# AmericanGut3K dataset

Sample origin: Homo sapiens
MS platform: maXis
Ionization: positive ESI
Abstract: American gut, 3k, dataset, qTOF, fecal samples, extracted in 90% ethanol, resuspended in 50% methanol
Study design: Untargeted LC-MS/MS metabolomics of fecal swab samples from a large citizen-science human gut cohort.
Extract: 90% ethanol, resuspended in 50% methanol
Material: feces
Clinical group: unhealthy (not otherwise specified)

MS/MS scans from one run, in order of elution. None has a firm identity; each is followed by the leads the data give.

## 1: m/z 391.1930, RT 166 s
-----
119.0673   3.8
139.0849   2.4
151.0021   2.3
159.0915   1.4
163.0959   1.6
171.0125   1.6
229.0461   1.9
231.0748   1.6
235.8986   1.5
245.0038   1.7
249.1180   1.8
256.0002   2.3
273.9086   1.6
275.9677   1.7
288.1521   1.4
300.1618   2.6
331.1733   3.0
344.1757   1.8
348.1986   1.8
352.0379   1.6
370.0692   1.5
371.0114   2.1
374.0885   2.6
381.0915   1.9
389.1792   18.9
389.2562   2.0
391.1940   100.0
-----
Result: Tentative composition C16H32NaO9+. Another ion of the same compound would help confirm this.

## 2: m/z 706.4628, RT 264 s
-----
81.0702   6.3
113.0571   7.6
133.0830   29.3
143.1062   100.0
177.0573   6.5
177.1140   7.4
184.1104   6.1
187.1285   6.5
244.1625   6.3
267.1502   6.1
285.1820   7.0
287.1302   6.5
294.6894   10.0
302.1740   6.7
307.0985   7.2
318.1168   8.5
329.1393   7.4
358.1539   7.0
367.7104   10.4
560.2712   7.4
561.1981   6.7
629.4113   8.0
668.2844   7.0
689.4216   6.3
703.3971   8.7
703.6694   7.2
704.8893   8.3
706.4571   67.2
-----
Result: Tentative composition C32H68NO15+. This scan alone may not settle the call. (p = 0.78)

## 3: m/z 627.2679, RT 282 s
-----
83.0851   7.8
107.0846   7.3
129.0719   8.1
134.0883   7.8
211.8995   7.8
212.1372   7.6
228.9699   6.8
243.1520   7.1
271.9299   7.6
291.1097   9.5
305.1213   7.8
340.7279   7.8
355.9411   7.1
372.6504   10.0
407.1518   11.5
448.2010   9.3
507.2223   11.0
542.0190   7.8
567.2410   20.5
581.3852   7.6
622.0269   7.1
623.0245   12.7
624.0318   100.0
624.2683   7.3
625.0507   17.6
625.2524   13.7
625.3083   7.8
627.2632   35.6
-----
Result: Small ions: 107.0846 C8H11+, 83.0851 C6H11+. No formula scored well. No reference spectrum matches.

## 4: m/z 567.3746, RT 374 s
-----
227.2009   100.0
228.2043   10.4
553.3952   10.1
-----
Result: [M+H]+ of C28H54O11; a weak lead is CCCCCCCCCCCC(=O)OCCOCCOCCOCCOCCOCCOCCOCC(=O)O or something close to it. (p = 0.68).
Structure candidates for C28H54O11 [M+H]+, most likely first: CCCCCCCCCCCC(=O)OCCOCCOCCOCCOCCOCCOCCOCC(=O)O: 0.68; other: 0.32

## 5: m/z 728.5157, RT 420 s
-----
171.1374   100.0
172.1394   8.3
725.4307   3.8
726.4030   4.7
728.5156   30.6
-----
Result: Ion C36H74NO13+, likely [M+NH4]+ of C36H70O13; structure open. Another ion of the same compound would help confirm this. (p = 0.74)

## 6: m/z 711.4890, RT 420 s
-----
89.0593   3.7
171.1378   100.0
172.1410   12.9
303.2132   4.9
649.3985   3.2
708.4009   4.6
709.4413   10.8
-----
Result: Ion C36H71O13+, likely [M+H]+ of C36H70O13; structure open. Another ion of the same compound would help confirm this. (p = 0.75)

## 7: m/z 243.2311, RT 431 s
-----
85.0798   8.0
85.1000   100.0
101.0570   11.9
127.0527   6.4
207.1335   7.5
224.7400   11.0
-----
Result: Tentative composition C15H31O2+. (p = 0.73)

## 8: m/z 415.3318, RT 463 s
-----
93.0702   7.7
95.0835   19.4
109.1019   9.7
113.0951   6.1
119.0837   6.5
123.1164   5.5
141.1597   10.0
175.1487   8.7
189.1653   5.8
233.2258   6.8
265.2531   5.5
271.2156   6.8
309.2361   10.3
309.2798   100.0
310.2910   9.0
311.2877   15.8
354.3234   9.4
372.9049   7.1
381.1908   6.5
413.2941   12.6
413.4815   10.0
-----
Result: Small ions: 123.1164 C9H15+, 109.1019 C8H13+, 93.0702 C7H9+. Tentative formulas, best first: C26H43N2O2+ (48% of fragment height). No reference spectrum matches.

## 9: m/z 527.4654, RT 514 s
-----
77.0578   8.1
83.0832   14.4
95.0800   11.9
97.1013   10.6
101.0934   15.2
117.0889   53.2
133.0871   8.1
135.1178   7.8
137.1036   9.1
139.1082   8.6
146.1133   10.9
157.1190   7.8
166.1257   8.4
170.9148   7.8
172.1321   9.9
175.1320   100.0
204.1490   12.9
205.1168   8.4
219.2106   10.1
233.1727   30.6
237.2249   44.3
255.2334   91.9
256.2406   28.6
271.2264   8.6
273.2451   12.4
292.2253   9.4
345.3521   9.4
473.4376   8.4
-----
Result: Tentative composition C32H63O5+.
